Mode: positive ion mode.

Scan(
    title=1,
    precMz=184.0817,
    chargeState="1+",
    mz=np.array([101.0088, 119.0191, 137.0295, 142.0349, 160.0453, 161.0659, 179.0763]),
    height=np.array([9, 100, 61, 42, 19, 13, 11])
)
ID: Likely magnesium adduct ion: MgC7H14NO3+. Observed at 54 s.

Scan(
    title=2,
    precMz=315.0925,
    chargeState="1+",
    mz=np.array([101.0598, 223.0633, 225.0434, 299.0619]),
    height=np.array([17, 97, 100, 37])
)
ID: Reads as siloxane background ion. Observed at 54 s.

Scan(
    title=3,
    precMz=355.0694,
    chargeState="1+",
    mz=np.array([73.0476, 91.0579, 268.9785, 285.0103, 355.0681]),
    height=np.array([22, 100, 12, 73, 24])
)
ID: Reads as siloxane background ion. Observed at 54 s.

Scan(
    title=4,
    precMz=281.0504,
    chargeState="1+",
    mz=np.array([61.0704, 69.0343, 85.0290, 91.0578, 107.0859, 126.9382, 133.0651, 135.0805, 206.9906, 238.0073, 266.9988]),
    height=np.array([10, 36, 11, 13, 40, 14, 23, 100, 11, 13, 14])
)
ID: Reads as siloxane background ion. This scan alone may not settle the call. The spectrum may be mixed. Observed at 54 s.

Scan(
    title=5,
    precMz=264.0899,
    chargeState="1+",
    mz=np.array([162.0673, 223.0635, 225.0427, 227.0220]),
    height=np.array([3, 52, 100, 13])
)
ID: Reads as siloxane background ion. Observed at 54 s.

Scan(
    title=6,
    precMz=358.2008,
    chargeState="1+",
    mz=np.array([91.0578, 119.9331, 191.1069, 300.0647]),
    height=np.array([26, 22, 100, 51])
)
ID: Tentative composition C21H28NO4+. Observed at 54 s.
Peaks:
  191.1069 C12H15O2+
Chance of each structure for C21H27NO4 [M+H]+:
  COc1ccc2c(c1OC)CCC(NC(C)C(O)c1ccc(O)cc1)C2 0.30
  something else 0.70

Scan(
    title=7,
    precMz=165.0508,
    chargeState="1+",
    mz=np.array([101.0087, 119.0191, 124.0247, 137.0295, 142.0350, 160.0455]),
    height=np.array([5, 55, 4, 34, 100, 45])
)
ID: Likely magnesium adduct ion: MgC6H9N2O2+. Observed at 55 s.

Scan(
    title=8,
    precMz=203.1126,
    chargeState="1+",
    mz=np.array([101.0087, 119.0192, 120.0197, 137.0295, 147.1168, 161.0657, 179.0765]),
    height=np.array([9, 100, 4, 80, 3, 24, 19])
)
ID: Likely magnesium adduct ion: MgC8H19O4+. Observed at 55 s.

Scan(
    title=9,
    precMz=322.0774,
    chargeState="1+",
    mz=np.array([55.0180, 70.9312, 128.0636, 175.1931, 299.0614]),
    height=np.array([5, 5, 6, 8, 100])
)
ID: Reads as siloxane background ion. This scan alone may not settle the call. Observed at 55 s.

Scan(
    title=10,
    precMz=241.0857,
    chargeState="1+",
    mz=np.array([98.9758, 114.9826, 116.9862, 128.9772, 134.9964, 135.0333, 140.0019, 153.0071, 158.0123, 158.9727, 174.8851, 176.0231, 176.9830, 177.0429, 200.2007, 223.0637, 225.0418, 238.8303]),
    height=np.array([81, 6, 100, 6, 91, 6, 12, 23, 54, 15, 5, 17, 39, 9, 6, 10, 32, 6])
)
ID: Likely calcium adduct ion: CaC9H17N2O3+. The spectrum may be mixed. Observed at 55 s.

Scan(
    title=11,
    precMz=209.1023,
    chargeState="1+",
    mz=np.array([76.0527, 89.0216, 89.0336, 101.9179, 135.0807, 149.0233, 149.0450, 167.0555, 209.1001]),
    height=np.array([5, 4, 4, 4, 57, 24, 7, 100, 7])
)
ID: Tentative composition C8H17O6+. The spectrum may be mixed. Observed at 55 s.
Peaks:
  149.0450 C5H9O5+ (loss of C3H8O)
  167.0555 C5H11O6+ (loss of C3H6)
Chance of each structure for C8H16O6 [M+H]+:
  propan-2-yl (2S,3R,4R)-2,3,4,5-tetrahydroxypentanoate, CC(C)OC(=O)C(O)C(O)C(O)CO 0.19
  something else 0.81

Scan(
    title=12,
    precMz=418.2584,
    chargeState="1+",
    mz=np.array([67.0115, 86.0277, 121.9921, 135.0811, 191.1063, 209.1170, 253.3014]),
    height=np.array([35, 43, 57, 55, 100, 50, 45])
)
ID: Tentative composition C24H36NO5+. This scan alone may not settle the call. Observed at 56 s.
Peaks:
  135.0811 C9H11O+
  191.1063 C12H15O2+
  209.1170 C12H17O3+

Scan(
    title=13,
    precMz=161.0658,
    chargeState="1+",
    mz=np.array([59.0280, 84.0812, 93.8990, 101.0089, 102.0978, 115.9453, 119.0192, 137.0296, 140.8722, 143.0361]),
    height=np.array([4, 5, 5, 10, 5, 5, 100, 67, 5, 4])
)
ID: Likely magnesium adduct ion: MgC5H13O4+. Observed at 56 s.

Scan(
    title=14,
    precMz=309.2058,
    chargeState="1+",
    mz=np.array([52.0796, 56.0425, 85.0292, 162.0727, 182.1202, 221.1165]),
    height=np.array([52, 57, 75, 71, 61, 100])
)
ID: Tentative composition C18H29O4+. This scan alone may not settle the call. Much of the strong signal is not assigned to this ion. Observed at 57 s.

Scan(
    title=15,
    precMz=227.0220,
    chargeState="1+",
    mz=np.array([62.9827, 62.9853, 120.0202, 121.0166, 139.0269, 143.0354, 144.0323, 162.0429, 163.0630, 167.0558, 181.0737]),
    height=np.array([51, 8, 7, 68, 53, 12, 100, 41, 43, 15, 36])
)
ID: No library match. Ranked ion formulas (unconfirmed): C9H8ClN2O3+, score 0.36. The spectrum may be mixed. Observed at 57 s.

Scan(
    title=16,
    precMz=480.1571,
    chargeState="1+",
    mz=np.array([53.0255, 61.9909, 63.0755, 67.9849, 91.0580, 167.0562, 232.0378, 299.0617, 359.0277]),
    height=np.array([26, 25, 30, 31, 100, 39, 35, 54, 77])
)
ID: Reads as siloxane background ion. Observed at 58 s.

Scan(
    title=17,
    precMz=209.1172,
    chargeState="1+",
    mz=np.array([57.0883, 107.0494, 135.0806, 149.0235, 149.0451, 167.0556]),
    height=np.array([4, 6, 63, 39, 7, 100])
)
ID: Composition C12H17O3+; not identified further. May be an in-source fragment. Much of the strong signal is not assigned to this ion. The spectrum may be mixed. Observed at 58 s.

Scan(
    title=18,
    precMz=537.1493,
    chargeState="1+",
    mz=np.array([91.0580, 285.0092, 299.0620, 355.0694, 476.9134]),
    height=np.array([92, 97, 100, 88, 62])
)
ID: Reads as siloxane background ion. This scan alone may not settle the call. Observed at 59 s.

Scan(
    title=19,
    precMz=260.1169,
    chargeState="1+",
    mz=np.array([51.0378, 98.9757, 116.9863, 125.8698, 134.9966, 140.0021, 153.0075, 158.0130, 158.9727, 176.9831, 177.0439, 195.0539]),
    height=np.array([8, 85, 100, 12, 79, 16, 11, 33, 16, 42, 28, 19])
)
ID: Likely calcium adduct ion: CaC10H22NO4+. Observed at 59 s.

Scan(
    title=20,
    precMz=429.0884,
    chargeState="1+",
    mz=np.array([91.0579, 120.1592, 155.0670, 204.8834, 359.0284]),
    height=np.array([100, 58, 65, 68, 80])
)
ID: Reads as siloxane background ion. This scan alone may not settle the call. Observed at 59 s.

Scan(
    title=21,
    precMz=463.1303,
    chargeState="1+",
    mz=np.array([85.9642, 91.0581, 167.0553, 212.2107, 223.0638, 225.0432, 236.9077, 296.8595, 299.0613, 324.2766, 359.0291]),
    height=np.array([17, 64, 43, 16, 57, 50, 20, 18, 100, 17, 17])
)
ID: Tentative composition C23H22F3N2O3S+. Likely class: Organooxygen compounds. Observed at 60 s.
Peaks:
  91.0581 C4H11S+
  299.0613 C16H13NO3S+•
  359.0291 C17H9F2N2O3S+

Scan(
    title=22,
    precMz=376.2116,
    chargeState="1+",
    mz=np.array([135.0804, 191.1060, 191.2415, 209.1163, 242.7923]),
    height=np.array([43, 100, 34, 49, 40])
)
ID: Likely Bisphenol A (2,3-dihydroxypropyl) glycidyl ether, CC(C)(c1ccc(OCC(O)CO)cc1)c1ccc(OCC2CO2)cc1 (C21H26O5, [M+NH4]+). Observed at 60 s.

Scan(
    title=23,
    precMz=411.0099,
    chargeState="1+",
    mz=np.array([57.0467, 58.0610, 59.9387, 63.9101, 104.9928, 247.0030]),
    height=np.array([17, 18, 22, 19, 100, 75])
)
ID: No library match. Ranked ion formulas (unconfirmed): C10H13N4O10P2+, score 0.26. Observed at 60 s.

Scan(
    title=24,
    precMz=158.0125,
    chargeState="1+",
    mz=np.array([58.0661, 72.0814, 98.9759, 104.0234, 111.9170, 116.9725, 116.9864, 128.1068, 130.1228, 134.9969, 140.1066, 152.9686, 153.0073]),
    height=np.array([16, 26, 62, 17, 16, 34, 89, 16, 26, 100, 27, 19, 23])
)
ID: Reads as inorganic or metal-containing ion. The spectrum may be mixed. Observed at 61 s.

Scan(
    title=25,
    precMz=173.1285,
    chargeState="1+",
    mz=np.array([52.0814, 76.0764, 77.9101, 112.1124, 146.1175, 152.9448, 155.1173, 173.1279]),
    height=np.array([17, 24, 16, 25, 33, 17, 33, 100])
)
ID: Tentative composition C8H17N2O2+. The spectrum may be mixed. Observed at 61 s.

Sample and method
Source: Homo sapiens
Mass spectrometer: Thermo Scientific Q Exactive Orbitrap
Treatment: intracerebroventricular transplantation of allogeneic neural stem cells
Time: 6 months after transplantation
Method: lipidomics positive mode
Material: cerebrospinal fluid
Clinical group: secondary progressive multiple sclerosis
Sample metadata: time group: FU6
Dataset: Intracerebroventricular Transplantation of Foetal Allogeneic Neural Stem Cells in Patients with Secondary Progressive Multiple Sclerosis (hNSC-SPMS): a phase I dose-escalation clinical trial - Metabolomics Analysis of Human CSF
